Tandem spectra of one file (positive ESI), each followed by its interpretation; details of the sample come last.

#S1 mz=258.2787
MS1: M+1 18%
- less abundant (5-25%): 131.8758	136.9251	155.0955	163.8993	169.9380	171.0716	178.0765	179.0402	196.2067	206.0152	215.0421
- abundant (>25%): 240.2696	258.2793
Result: Best ion formula, uncertain: C16H36NO+. RT = 474 s Energy setting: 15.

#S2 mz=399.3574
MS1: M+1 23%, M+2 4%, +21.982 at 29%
- low abundance (<5%): 180.8995	200.0736	256.8737	284.2729	298.2978	325.9952	333.8533	369.2222
- less abundant (5-25%): 283.2658 [C18H35O2+]
- abundant (>25%): 296.2950 [C19H38NO+]	297.3000
Result: Likely pendecamaine, CCCCCCCCCCCCCCCC(=O)NCCC[N+](C)(C)CC(=O)[O-] or a close isomer (C23H46N2O3, [M+H]+). Class: Carboxylic acids and derivatives. RT = 511 s Energy setting: 15.
Ranked candidates for C23H46N2O3 [M+H]+: pendecamaine, CCCCCCCCCCCCCCCC(=O)NCCC[N+](C)(C)CC(=O)[O-] 79% | none of these 21%

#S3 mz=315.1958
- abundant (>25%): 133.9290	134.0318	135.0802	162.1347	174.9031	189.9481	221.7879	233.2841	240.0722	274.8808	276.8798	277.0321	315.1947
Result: Ion formula C20H27O3+; adduct and structure open. A better scan would help confirm this. Some main peaks are unassigned, so the spectrum may be mixed. The spectrum may be mixed. RT = 504 s Energy setting: 15.

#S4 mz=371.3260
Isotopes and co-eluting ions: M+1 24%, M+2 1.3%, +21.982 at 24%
- low abundance (<5%): 290.1433
- less abundant (5-25%): 124.0506	135.8734	152.0481	158.9712	186.2286	187.9995	189.7939	210.1688	217.9969	239.2348	258.8184	261.1112	262.1243	267.0004	269.2681	287.8510	291.0420	313.9497	314.0214	314.0814	317.7022	323.7170	331.1754	338.1383
- abundant (>25%): 255.2344 [C16H31O2+]	268.2637 [C17H34NO+]
Result: Best ion formula, uncertain: C21H43N2O3+. RT = 478 s Energy setting: 15.

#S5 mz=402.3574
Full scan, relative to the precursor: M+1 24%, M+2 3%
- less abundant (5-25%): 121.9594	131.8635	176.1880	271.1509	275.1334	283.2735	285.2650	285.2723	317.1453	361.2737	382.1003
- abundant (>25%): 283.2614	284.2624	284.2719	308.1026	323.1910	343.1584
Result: Ion formula C23H48NO4+; adduct and structure open. A better scan would help confirm this. Some main peaks are unassigned, so the spectrum may be mixed. RT = 500 s Energy setting: 15.

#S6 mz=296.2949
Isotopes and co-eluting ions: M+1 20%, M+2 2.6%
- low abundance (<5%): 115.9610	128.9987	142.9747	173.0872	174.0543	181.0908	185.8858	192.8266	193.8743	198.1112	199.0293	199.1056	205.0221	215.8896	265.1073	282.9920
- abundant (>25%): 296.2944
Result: Best ion formula, uncertain: C19H38NO+. May be an in-source fragment. RT = 511 s Energy setting: 15.

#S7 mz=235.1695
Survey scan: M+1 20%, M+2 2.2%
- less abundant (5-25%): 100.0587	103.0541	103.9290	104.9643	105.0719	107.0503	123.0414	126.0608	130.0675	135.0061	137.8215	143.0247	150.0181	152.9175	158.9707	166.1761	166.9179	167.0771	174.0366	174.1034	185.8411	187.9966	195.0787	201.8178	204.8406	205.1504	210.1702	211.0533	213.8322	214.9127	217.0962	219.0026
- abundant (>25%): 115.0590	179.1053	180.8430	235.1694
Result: Best ion formula, uncertain: C15H23O2+. Some main peaks are unassigned, so the spectrum may be mixed. RT = 510 s Energy setting: 15.

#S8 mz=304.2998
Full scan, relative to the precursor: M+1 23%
- low abundance (<5%): 111.8928	113.0604	135.0977	139.0534	141.1673	143.8834	149.0640	152.8614	160.0741	162.1003	177.1009	197.8418	204.8657	207.7920	210.0673	229.9415	243.1720	260.7279	262.7890	267.7848	277.1331	289.2059	294.3412
- less abundant (5-25%): 121.1290	134.0968 [C9H12N+]	137.1514	140.9563	174.9038	177.1647 [C13H21+]	184.8556	213.2424	213.8437	240.1607	276.1080
- abundant (>25%): 212.2373 [C14H30N+]	304.2999 [precursor]
Result: Tentatively Benzododecinium, CCCCCCCCCCCC[N+](C)(C)Cc1ccccc1 or a related isomer (C21H38N, [M]+). Class: Benzene and substituted derivatives. RT = 474 s Energy setting: 15.
Ranked candidates for C21H38N [M]+: Benzododecinium, CCCCCCCCCCCC[N+](C)(C)Cc1ccccc1 56% | none of these 44%

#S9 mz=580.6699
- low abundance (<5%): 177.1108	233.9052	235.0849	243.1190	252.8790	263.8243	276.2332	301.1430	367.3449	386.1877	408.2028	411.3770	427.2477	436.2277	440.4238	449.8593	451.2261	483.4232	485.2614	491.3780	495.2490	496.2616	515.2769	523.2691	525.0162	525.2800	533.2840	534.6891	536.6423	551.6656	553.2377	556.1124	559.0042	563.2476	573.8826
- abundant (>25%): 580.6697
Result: Reads as multiply charged ion. This ion alone may not settle the call. The spectrum may be mixed. RT = 528 s Energy setting: 15.

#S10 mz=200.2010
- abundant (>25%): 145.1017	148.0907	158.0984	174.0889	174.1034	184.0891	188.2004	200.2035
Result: Best ion formula, uncertain: C12H26NO+. A better scan would help confirm this. Some main peaks are unassigned, so the spectrum may be mixed. The spectrum may be mixed. RT = 503 s Energy setting: 15.

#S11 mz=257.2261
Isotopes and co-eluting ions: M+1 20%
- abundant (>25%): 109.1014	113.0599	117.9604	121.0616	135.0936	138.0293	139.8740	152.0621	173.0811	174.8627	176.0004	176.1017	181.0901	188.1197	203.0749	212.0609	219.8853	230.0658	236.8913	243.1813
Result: Best ion formula, uncertain: C19H29+. A better scan would help confirm this. Some main peaks are unassigned, so the spectrum may be mixed. RT = 499 s Energy setting: 15.

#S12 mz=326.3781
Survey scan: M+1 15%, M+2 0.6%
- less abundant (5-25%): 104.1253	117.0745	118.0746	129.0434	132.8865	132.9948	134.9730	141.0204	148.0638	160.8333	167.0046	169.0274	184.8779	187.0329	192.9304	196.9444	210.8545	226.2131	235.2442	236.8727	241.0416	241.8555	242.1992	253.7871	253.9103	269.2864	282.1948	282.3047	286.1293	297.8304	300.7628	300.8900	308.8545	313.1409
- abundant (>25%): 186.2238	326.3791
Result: Best ion formula, uncertain: C22H48N+. Some main peaks are unassigned, so the spectrum may be mixed. RT = 505 s Energy setting: 15.

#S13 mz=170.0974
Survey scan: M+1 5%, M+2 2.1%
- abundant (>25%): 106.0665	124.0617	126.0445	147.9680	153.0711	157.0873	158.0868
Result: Best ion formula, uncertain: C12H12N+. A better scan would help confirm this. RT = 494 s Energy setting: 15.

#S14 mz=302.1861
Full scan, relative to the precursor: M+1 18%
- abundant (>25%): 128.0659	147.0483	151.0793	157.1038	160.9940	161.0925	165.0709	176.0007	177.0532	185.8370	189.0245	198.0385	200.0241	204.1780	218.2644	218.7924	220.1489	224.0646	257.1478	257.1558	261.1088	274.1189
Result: Ion formula C17H24N3O2+; adduct and structure open. A better scan would help confirm this. Some main peaks are unassigned, so the spectrum may be mixed. RT = 486 s Energy setting: 15.

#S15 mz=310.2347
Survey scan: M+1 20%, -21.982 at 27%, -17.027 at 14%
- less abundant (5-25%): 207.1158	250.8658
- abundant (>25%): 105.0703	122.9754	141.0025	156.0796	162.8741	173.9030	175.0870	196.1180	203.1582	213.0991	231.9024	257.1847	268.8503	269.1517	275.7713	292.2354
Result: Best ion formula, uncertain: C16H33NNaO3+. This ion alone may not settle the call. Some main peaks are unassigned, so the spectrum may be mixed. RT = 482 s Energy setting: 15.

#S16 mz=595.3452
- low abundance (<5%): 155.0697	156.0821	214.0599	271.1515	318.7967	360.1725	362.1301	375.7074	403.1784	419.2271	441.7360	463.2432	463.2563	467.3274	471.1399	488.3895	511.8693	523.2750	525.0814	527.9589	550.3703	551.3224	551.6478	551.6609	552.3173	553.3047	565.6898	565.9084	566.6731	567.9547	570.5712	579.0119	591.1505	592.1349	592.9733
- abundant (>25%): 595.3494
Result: Reads as multiply charged ion. This ion alone may not settle the call. The spectrum may be mixed. RT = 529 s Energy setting: 15.

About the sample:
Mass spectrometer: Waters SYNAPT G2-S
